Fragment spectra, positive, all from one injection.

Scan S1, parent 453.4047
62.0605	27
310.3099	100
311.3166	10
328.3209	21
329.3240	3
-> Candidate ion formulas, none certain: C27H53N2O3+ 0.79. If right, neutral C27H52N2O3, [M+H]+. If C27H53N2O3+: fragment formulas: 328.3209 C20H42NO2+, 310.3099 C20H40NO+, 62.0605 C2H8NO+. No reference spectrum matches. It comes off at 9.1 min.

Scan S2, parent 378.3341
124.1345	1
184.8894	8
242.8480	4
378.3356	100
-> Composition C22H45NNaO2+; not identified further. Another ion of the same compound would help confirm this. It comes off at 8.7 min.

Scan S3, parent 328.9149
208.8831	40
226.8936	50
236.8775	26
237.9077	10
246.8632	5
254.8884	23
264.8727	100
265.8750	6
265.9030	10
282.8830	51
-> Likely inorganic or metal-containing ion. It comes off at 12.0 min.

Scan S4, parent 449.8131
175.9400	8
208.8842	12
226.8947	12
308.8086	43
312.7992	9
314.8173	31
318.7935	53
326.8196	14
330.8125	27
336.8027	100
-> Likely inorganic or metal-containing ion. It comes off at 12.0 min.

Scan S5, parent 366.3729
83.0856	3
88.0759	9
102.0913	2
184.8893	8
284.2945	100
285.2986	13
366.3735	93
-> Likely N-cyclohexyloctadecanamide, CCCCCCCCCCCCCCCCCC(=O)NC1CCCCC1 or a close isomer (C24H47NO, [M+H]+). Likely class: Fatty Acyls. It comes off at 9.4 min.
Candidates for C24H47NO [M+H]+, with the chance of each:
- N-cyclohexyloctadecanamide, CCCCCCCCCCCCCCCCCC(=O)NC1CCCCC1: 78%
- something else: 22%
Peak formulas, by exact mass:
- 366.3735 = C24H48NO+ precursor
- 284.2945 = C18H38NO+ loss of C6H10
- 88.0759 = C4H10NO+

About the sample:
Acquired on: Q Exactive
Run type: blank
Dataset: ONR Primary - Rat - fecal
Repository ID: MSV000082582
